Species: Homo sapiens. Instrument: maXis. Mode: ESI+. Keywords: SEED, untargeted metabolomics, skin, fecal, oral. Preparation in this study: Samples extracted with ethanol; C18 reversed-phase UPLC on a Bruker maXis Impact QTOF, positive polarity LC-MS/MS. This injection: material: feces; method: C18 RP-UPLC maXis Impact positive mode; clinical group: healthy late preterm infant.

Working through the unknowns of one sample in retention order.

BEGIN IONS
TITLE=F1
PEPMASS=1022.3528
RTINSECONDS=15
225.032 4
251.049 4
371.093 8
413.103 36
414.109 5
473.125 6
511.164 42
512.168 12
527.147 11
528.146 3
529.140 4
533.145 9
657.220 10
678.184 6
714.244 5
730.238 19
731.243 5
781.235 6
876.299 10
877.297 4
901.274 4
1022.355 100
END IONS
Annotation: C38H65NNaO29+; most likely C38H65NO29 as [M+Na]+. No structure assigned. Likely class: Organooxygen compounds.
Ranked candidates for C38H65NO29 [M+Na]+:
9% Glycan LNDFH II, CC(=O)NC1C(OC2C(O)C(CO)OC(OC(C(O)CO)C(OC3OC(C)C(O)C(O)C3O)C(O)C=O)C2O)OC(CO)C(OC2OC(C)C(O)C(O)C2O)C1OC1OC(CO)C(O)C(O)C1O
3% CC(=O)NC1C(OC2C(O)C(CO)OC(OC3C(COC4OC(C)C(O)C(O)C4O)OC(O)C(O)C3O)C2O)OC(CO)C(O)C1OC1OC(CO)C(O)C(OC2OC(C)C(O)C(O)C2O)C1O
88% none of these
Peaks:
1022.355 C38H65NNaO29+ (precursor)
678.184 C25H37NNaO19+
657.220 C24H42NaO19+

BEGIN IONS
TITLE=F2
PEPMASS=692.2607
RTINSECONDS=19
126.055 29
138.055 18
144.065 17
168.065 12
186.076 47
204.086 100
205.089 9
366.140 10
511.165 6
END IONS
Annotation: Tentatively alpha-Galp-(1->4)-[alpha-Fucp-(1->2)]-Galp-(1->4)-GlcpNAc, CC(=O)NC1C(O)OC(CO)C(OC2OC(CO)C(OC3OC(CO)C(O)C(O)C3O)C(O)C2OC2OC(C)C(O)C(O)C2O)C1O or a related isomer (C26H45NO20, [M+H]+).
Peaks:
511.165 C20H31O15+ loss of C6H15NO5
366.140 C14H24NO10+
204.086 C8H14NO5+
186.076 C8H12NO4+
168.065 C8H10NO3+
144.065 C6H10NO3+
138.055 C7H8NO2+
126.055 C6H8NO2+

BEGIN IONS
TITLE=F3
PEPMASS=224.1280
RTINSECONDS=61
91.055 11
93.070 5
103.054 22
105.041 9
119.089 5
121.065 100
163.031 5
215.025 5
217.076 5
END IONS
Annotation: Best ion formula, uncertain: C12H18NO3+. The call may need more than this one scan.
Peaks:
121.065 C8H9O+ loss of C4H9NO2
103.054 C8H7+ loss of C4H11NO3
93.070 C7H9+ loss of C5H9NO3

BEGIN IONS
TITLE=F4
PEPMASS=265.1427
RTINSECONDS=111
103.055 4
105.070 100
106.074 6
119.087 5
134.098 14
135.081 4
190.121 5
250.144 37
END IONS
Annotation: Best ion formula, uncertain: C15H21O4+.
Peaks:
135.081 C9H11O+ loss of C6H10O3
105.070 C8H9+ loss of C7H12O4
103.055 C8H7+ loss of C7H14O4

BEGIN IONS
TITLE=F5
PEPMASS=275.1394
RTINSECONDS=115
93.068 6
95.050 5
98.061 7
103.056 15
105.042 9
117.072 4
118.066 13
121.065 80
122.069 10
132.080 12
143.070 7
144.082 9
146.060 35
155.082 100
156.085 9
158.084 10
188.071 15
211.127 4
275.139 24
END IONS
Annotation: C15H19N2O3+; most likely C15H18N2O3 as [M+H]+. No structure assigned. Likely class: Carboxylic acids and derivatives. A better scan would help confirm this.
Peaks:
275.139 C15H19N2O3+ (precursor)
188.071 C11H10NO2+ loss of C4H9NO
158.084 C10H10N2+•
155.082 C7H11N2O2+ loss of C8H8O
146.060 C9H8NO+ loss of C6H11NO2
144.082 C10H10N+ loss of C5H9NO3
143.070 C7H11O3+ loss of C8H8N2
132.080 C9H10N+ loss of C6H9NO3
121.065 C8H9O+ loss of C7H10N2O2
118.066 C8H8N+ loss of C7H11NO3
98.061 C5H8NO+ loss of C10H11NO2
95.050 C6H7O+ loss of C9H12N2O2

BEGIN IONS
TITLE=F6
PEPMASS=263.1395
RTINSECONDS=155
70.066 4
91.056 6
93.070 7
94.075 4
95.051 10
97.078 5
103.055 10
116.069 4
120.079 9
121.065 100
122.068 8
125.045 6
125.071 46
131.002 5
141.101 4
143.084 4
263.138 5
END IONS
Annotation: C14H19N2O3+; most likely C14H18N2O3 as [M+H]+. No structure assigned.
Peaks:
263.138 C14H19N2O3+ (precursor)
125.071 C6H9N2O+ loss of C8H10O2
121.065 C8H9O+ loss of C6H10N2O2
103.055 C8H7+ loss of C6H12N2O3
93.070 C7H9+ loss of C7H10N2O3
70.066 C4H8N+ loss of C10H11NO3

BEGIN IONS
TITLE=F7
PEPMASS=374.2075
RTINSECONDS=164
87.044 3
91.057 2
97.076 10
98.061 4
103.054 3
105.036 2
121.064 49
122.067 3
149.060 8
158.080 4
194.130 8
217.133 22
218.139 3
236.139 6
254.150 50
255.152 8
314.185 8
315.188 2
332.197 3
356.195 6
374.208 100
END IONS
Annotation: C20H28N3O4+; most likely C20H27N3O4 as [M+H]+. No structure assigned.
Peaks:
374.208 C20H28N3O4+ (precursor)
356.195 C20H26N3O3+ loss of H2O
332.197 C18H26N3O3+ loss of C2H2O
314.185 C18H24N3O2+ loss of C2H4O2
254.150 C12H20N3O3+ loss of C8H8O
236.139 C12H18N3O2+ loss of C8H10O2
218.139 C10H20NO4+ loss of C10H8N2
217.133 C13H17N2O+ loss of C7H11NO3
194.130 C10H16N3O+ loss of C10H12O3
158.080 C7H12NO3+
149.060 C9H9O2+
121.064 C8H9O+
103.054 C8H7+
97.076 C5H9N2+
87.044 C4H7O2+

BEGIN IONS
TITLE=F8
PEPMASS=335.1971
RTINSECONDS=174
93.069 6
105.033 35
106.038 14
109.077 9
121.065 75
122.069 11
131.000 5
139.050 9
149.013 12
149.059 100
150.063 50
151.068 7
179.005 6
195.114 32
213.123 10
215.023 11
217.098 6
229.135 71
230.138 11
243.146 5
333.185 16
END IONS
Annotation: Best ion formula, uncertain: C18H27N2O4+.
Peaks:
229.135 C14H17N2O+ loss of C4H10O3
217.098 C12H13N2O2+ loss of C6H14O2
213.123 C10H17N2O3+ loss of C8H10O
195.114 C10H15N2O2+ loss of C8H12O2
149.059 C9H9O2+ loss of C9H18N2O2
139.050 C6H7N2O2+ loss of C12H20O2
121.065 C8H9O+
109.077 C6H9N2+
105.033 C7H5O+
93.069 C7H9+

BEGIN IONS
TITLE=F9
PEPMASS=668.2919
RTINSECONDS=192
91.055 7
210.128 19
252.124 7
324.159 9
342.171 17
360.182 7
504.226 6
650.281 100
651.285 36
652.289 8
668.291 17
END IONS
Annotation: Precursor loses H2O to 650.281. Small ions: 91.055 C7H7+. No formula scored well. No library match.

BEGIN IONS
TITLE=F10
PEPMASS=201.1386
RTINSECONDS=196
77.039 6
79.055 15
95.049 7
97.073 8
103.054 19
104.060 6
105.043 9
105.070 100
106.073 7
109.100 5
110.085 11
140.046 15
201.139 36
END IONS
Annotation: Best ion formula, uncertain: C13H17N2+. The call may need more than this one scan.
Peaks:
201.139 C13H17N2+ (precursor)
109.100 C8H13+ loss of C5H4N2
105.070 C8H9+ loss of C5H8N2
103.054 C8H7+ loss of C5H10N2
77.039 C6H5+ loss of C7H12N2

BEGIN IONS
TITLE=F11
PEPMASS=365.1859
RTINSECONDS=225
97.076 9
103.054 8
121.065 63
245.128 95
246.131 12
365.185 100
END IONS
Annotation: Formula candidates: C22H25N2O3+ 0.51. If right, neutral C22H24N2O3, [M+H]+. Under C22H25N2O3+: fragment formulas: 245.128 C14H17N2O2+, 121.065 C8H9O+, 103.054 C8H7+, 97.076 C5H9N2+. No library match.

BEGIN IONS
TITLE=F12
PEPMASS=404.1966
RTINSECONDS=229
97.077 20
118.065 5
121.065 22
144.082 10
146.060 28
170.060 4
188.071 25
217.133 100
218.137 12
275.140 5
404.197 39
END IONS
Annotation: Small ions: 144.082 C10H10N+, 97.077 C5H9N2+. No formula scored well. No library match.

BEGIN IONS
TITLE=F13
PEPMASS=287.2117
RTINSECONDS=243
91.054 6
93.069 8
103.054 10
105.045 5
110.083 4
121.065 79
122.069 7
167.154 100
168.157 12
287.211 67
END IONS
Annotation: Best ion formula, uncertain: C18H27N2O+.
Peaks:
287.211 C18H27N2O+ (precursor)
167.154 C10H19N2+ loss of C8H8O
121.065 C8H9O+ loss of C10H18N2
105.045 C6H5N2+ loss of C12H22O
103.054 C8H7+ loss of C10H20N2O
93.069 C7H9+ loss of C11H18N2O
91.054 C7H7+ loss of C11H20N2O

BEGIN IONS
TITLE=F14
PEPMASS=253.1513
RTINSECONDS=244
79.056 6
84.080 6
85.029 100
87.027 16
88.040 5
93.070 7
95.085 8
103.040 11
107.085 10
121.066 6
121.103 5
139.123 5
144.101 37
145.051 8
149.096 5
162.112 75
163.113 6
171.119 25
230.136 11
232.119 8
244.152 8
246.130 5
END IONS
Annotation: Small ions: 139.123 C8H15N2+, 103.040 C4H7O3+, 95.085 C7H11+, 88.040 C3H6NO2+, 85.029 C4H5O2+, 84.080 C5H10N+. No formula scored well. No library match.

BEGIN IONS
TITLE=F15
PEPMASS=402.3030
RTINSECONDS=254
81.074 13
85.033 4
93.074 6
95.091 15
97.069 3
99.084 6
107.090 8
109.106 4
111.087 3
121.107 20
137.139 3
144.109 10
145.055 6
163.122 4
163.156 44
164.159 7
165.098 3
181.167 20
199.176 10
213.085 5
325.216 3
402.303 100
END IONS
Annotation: Small ions: 163.156 C6H19N4O+. No formula scored well. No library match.

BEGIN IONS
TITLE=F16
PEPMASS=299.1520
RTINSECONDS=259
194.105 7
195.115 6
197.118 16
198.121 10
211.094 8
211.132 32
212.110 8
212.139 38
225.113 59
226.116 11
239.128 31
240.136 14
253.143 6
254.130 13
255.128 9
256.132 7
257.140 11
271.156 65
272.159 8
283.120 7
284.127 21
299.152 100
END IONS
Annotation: Precursor loses CO to 271.156, C2H2O to 257.140, CH3NO to 254.130. Formula candidates: C16H19N4O2+ 0.39. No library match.

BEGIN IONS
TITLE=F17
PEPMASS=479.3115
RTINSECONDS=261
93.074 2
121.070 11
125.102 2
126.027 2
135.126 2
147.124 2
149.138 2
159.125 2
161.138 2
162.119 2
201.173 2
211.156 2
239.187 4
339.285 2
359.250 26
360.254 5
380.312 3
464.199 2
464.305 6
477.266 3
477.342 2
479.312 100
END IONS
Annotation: Best ion formula, uncertain: C26H43N2O6+. This ion alone may not settle the call.
Peaks:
479.312 C26H43N2O6+ (precursor)
359.250 C25H31N2+ loss of CH12O6

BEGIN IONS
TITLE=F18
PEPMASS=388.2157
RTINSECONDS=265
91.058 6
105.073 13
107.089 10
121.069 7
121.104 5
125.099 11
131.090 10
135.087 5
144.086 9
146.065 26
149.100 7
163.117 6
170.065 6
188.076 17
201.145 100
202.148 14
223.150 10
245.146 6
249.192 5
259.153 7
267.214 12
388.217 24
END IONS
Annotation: Best ion formula, uncertain: C19H34NO5S+. Much of the strong signal is not assigned to this ion.

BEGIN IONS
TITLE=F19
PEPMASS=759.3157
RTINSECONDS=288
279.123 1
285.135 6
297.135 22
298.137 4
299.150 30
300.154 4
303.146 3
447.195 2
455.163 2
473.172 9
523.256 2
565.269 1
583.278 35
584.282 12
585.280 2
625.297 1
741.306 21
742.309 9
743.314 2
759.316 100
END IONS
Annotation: Precursor loses H2O to 741.306. Formula candidates: C41H47N2O12+ 0.11. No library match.

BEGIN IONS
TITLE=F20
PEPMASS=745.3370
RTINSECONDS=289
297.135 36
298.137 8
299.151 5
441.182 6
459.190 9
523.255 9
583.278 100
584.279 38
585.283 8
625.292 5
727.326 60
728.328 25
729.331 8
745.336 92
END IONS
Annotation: Precursor loses H2O to 727.326. Formula candidates: C42H53N2O6S2+ 0.17. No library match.

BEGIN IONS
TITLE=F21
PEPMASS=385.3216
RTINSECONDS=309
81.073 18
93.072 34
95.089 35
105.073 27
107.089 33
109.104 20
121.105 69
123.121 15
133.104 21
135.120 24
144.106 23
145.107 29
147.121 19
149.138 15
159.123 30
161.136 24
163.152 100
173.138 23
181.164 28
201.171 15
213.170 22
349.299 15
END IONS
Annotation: Precursor loses 2 H2O to 349.299. No formula scored well. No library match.

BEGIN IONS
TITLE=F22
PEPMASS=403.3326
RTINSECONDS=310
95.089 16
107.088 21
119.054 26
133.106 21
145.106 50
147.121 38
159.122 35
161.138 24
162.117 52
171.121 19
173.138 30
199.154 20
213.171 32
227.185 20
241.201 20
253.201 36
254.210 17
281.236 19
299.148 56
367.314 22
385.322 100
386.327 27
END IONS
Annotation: Best ion formula, uncertain: C25H43N2O2+. Much of the strong signal is not assigned to this ion.
